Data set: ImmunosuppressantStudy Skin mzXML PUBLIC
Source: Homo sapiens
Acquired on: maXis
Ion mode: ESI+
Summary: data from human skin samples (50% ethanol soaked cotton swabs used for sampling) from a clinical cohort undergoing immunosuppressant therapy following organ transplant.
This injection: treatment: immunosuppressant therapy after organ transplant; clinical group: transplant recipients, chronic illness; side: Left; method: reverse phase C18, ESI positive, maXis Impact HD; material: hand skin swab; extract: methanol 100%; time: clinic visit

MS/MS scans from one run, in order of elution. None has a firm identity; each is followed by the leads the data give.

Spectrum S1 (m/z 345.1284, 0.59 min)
110.060 31 C6H8NO+
111.046 13
113.021 15
145.103 6
152.070 100 C8H10NO2+ (loss of C6H11NO6)
153.075 10
154.087 7 C8H12NO2+ (loss of C6H9NO6)
185.088 7
241.110 6
250.990 7
Result: Tentatively Acetaminophen glucuronide, CC(=O)Nc1ccc(OC2OC(C(=O)O)C(O)C(O)C2O)cc1 or a related isomer (C14H17NO8, [M+NH4]+). Likely class: Organooxygen compounds. Confidence 0.68.
Ranked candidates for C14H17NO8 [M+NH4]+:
- Acetaminophen glucuronide, CC(=O)Nc1ccc(OC2OC(C(=O)O)C(O)C(O)C2O)cc1: 0.33
- CC(=O)Nc1ccccc1OC1OC(C(=O)O)C(O)C(O)C1O: 0.04
- CC(=O)Nc1cccc(OC2OC(C(=O)O)C(O)C(O)C2O)c1 (in silico): 0.03
- something else: 0.60

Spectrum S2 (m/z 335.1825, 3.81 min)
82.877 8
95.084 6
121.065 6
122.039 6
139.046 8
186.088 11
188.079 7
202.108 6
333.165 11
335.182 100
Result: Best ion formula, uncertain: C17H28NaO5+.

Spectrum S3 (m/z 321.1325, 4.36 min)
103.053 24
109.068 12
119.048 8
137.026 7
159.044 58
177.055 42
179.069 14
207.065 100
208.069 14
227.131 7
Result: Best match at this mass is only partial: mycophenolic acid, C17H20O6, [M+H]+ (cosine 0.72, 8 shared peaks). No formula scored well.

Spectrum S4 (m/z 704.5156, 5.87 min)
89.059 49 C4H9O2+
133.085 100
177.113 63 C8H17O4+
185.193 17
221.136 19
273.242 27 C16H33O3+
605.421 40
606.426 27
687.488 37 C34H71O13+ (loss of NH3)
704.518 24 C34H74NO13+ precursor
Result: Likely formula C34H70O13 ([M+NH4]+, ion C34H74NO13+). Confidence 0.74.
Ranked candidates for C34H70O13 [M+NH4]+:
- CCCCCCCCCCOCCOCCOCCOCCOCCOCCOCCOCCOCCOCCOCCOCCO: 0.18
- something else: 0.82

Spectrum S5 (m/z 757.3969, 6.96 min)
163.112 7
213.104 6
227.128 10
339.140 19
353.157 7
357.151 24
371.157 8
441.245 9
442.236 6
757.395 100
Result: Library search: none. No formula scored well. Small ions: 163.112 C11H15O+.

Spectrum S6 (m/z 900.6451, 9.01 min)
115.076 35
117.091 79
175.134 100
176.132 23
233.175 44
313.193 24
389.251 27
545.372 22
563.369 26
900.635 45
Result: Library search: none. No formula scored well. Small ions: 115.076 C6H11O2+.

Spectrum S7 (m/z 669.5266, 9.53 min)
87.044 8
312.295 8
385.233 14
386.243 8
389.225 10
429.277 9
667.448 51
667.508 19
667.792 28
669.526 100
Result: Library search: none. No formula scored well. Small ions: 87.044 C4H7O2+.
